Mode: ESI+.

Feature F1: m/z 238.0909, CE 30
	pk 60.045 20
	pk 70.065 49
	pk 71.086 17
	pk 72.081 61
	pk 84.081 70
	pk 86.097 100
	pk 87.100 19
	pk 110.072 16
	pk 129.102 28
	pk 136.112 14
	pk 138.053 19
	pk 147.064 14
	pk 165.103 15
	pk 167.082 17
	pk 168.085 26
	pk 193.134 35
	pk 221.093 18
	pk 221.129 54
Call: Best ion formula, uncertain: C11H13N2O4+. What was isolated is the M+1 isotope of that ion.

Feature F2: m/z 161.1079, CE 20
	pk 44.050 17 = C2H6N+ (C8H7N lost)
	pk 49.072 4
	pk 72.081 13 = C4H10N+ (C6H3N lost)
	pk 80.045 3
	pk 84.081 23 = C5H10N+ (C5H3N lost)
	pk 87.032 3
	pk 115.087 4
	pk 116.048 6
	pk 116.071 11
	pk 118.087 9
	pk 119.069 8
	pk 130.087 16
	pk 133.101 3
	pk 143.082 4
	pk 144.081 26 = C10H10N+ (NH3 lost)
	pk 153.912 3
	pk 161.108 100 = C10H13N2+ (precursor)
Call: C10H13N2+; most likely C10H12N2 as [M+H]+. No structure assigned. (p = 0.85).
Ranked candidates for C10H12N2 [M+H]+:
Anatabine, C1=CCC(c2cccnc2)NC1: 0.11
4H-quinolizin-1-ylmethanamine, NCC1=C2C=CC=CN2CC=C1: 0.04
4-methyl-4,5-dihydro-1H-1,3-benzodiazepine, CC1Cc2ccccc2NC=N1: 0.04
not listed: 0.81

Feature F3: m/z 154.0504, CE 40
	pk 56.050 9 = C3H6N+ (C4H2O3 lost)
	pk 70.065 98 = C4H8N+ (C3O3 lost)
	pk 82.065 6 = C5H8N+ (C2O3 lost)
	pk 84.045 26 = C4H6NO+ (C3H2O2 lost)
	pk 84.081 35
	pk 98.097 12
	pk 108.081 10
	pk 112.040 12 = C5H6NO2+ (C2H2O lost)
	pk 112.076 8
	pk 124.095 7
	pk 126.055 57 = C6H8NO2+ (CO lost)
	pk 126.092 29
	pk 127.039 9 = C6H7O3+ (HCN lost)
	pk 136.040 12 = C7H6NO2+ (H2O lost)
	pk 136.076 40
	pk 136.095 19
	pk 137.018 9
	pk 154.051 100 = C7H8NO3+ (precursor)
Call: C7H8NO3+; most likely C7H7NO3 as [M+H]+. No structure assigned. (p = 0.71).

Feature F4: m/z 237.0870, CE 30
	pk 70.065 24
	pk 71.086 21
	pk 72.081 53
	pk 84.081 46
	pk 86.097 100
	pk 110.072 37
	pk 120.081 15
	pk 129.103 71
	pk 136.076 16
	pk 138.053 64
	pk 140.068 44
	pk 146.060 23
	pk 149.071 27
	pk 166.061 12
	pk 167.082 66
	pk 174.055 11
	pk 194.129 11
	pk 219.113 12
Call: Best ion formula, uncertain: C11H13N2O4+.

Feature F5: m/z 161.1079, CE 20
	pk 44.050 15 = C2H6N+ (C8H7N lost)
	pk 46.011 3
	pk 67.054 6 = C5H7+ (C5H6N2 lost)
	pk 72.081 8 = C4H10N+ (C6H3N lost)
	pk 84.081 28 = C5H10N+ (C5H3N lost)
	pk 116.048 9
	pk 116.071 10
	pk 118.087 8
	pk 119.069 5
	pk 120.865 4
	pk 129.013 4
	pk 130.063 6
	pk 130.087 30
	pk 133.077 4 = C8H9N2+ (C2H4 lost)
	pk 133.085 5
	pk 144.081 34 = C10H10N+ (NH3 lost)
	pk 147.113 9
	pk 161.108 100 = C10H13N2+ (precursor)
Call: C10H13N2+; most likely C10H12N2 as [M+H]+. No structure assigned. (p = 0.86).
Ranked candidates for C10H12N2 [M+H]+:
Anatabine, C1=CCC(c2cccnc2)NC1: 0.11
4H-quinolizin-1-ylmethanamine, NCC1=C2C=CC=CN2CC=C1: 0.04
4-methyl-4,5-dihydro-1H-1,3-benzodiazepine, CC1Cc2ccccc2NC=N1: 0.04
not listed: 0.81

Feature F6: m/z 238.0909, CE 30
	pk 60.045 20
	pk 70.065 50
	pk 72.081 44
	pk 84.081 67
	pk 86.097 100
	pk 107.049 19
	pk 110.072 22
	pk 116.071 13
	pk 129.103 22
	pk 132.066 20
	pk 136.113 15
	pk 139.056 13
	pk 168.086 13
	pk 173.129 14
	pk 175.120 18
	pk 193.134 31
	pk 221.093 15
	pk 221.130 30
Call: Best ion formula, uncertain: C11H13N2O4+. What was isolated is the M+1 isotope of that ion.

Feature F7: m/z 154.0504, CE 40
	pk 70.065 78 = C4H8N+ (C3O3 lost)
	pk 84.045 18 = C4H6NO+ (C3H2O2 lost)
	pk 84.081 28
	pk 95.086 6
	pk 98.060 6 = C5H8NO+ (C2O2 lost)
	pk 98.097 7
	pk 108.081 9
	pk 112.027 6
	pk 112.040 10 = C5H6NO2+ (C2H2O lost)
	pk 112.076 7
	pk 112.112 6
	pk 126.055 62 = C6H8NO2+ (CO lost)
	pk 126.092 21
	pk 136.040 10 = C7H6NO2+ (H2O lost)
	pk 136.076 42
	pk 136.095 15
	pk 137.018 10
	pk 154.051 100 = C7H8NO3+ (precursor)
Call: C7H8NO3+; most likely C7H7NO3 as [M+H]+. No structure assigned. (p = 0.72).

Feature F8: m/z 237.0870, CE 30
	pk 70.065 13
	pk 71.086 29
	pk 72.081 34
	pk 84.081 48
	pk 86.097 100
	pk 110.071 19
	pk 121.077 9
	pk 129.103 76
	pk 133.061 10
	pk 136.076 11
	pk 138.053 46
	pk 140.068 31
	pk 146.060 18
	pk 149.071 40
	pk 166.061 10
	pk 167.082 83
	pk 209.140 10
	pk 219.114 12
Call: Best ion formula, uncertain: C11H13N2O4+.

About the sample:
Source: Bacteroides uniformis
Acquired on: Thermo Orbitrap Exploris 480
Preparation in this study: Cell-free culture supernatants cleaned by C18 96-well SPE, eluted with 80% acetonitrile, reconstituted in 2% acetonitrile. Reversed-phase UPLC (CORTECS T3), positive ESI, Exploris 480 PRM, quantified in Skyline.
Sample metadata: strain: strain A4; medium: tryptic soy broth; material: culture supernatant; chromatography: Reversed phase; CORTECS UPLC T3 (50 x 2.1mm, 1.6um); condition: MECFS
Project: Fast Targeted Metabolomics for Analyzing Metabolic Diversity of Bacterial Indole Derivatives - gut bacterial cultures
